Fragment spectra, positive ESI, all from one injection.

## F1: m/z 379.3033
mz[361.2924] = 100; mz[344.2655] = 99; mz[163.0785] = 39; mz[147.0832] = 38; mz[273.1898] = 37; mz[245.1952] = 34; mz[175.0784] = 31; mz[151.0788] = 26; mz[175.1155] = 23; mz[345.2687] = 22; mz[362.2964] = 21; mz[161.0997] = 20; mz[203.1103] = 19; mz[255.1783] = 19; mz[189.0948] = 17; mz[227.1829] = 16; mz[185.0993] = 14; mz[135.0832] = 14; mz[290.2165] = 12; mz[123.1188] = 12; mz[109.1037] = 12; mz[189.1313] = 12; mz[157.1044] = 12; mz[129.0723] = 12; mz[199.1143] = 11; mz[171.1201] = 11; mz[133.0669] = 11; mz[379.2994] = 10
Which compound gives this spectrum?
Mass differences fit H2O to 361.2924, H2O + NH3 to 344.2655. Observed at 5.3 min.

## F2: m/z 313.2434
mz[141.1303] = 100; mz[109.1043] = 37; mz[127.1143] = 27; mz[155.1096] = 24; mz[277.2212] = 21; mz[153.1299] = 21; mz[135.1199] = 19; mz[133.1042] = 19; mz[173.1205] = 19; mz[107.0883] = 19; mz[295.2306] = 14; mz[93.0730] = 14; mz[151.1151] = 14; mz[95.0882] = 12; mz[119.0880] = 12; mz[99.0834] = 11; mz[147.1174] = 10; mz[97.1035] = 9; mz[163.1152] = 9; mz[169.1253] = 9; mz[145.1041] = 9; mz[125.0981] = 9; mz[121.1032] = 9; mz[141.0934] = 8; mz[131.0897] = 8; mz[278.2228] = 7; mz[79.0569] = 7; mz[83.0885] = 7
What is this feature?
Mass differences fit 2 H2O to 277.2212. Observed at 5.6 min.

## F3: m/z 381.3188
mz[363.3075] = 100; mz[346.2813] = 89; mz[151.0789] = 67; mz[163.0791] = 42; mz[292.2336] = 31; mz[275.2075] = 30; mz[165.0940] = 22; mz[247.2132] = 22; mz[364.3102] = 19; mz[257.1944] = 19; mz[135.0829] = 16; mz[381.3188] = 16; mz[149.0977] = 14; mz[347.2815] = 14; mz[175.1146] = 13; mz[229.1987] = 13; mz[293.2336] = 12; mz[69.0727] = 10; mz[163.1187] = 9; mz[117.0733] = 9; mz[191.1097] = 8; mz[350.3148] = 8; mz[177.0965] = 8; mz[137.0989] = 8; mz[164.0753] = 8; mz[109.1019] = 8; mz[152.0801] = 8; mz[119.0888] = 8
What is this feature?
Mass differences fit H2O to 363.3075, H2O + NH3 to 346.2813. Fragments with one fitting formula: 109.1019 C8H13+. Observed at 5.7 min.

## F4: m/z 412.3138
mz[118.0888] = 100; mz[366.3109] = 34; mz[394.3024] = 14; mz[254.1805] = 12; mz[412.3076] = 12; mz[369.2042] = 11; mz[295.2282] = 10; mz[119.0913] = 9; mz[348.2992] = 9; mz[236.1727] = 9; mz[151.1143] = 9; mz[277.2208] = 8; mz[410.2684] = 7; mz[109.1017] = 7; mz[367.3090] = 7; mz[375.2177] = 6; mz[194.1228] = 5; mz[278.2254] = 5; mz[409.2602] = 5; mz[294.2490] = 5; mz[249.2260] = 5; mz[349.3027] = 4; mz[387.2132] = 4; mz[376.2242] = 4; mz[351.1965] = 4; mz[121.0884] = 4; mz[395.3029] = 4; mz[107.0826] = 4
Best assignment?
Mass differences fit H2O to 394.3024. Fragments with one fitting formula: 109.1017 C8H13+. Observed at 5.7 min.

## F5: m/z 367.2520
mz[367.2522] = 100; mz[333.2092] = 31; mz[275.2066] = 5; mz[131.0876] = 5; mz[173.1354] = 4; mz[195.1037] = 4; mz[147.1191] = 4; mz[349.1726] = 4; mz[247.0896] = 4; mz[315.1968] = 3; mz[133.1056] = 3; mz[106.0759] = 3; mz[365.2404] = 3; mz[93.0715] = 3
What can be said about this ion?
Formula candidates: C18H39O5S+ (score 0.11, explains 46%). Observed at 5.7 min.

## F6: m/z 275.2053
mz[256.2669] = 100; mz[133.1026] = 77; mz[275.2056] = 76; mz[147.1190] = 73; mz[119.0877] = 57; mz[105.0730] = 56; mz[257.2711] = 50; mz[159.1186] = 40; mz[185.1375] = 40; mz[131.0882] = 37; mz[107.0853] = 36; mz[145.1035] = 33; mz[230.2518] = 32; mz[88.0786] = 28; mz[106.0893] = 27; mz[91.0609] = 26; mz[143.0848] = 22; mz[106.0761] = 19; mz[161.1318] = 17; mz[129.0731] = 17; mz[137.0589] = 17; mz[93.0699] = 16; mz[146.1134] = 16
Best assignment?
Unassigned. Observed at 5.8 min.

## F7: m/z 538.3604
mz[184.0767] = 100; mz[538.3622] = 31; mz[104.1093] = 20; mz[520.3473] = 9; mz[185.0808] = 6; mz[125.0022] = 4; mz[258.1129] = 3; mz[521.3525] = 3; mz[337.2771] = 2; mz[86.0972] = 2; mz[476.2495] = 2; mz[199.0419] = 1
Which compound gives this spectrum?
Formula candidates: C26H52NO10+ (score 0.72, explains 70%). If right, neutral C26H51NO10, [M+H]+. If C26H52NO10+: fragment formulas: 520.3473 C26H50NO9+, 184.0767 C12H10NO+. Observed at 5.9 min.

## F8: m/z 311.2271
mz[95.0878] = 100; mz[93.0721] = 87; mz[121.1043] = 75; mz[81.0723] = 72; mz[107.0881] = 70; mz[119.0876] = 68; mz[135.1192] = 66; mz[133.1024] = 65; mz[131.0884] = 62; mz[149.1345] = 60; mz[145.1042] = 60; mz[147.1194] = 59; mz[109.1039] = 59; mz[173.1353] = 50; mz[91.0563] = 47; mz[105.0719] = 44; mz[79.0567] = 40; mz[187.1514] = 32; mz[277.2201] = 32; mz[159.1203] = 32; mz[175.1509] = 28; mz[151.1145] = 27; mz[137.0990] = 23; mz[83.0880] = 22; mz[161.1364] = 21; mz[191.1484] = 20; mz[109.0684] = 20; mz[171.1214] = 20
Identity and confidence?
Not annotated. Observed at 6.0 min.

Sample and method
Source given for the study: food metagenome
Mass spectrometer: maXis
Study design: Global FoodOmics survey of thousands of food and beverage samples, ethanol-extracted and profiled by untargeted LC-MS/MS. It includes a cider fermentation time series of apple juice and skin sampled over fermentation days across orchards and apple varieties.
Extract: ethanol-water
Method: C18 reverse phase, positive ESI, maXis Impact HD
Material: food
Data set: GFOP - Food - Plate1-26;28
Keywords: Food, Global FoodOmics, GFOP, Beverage
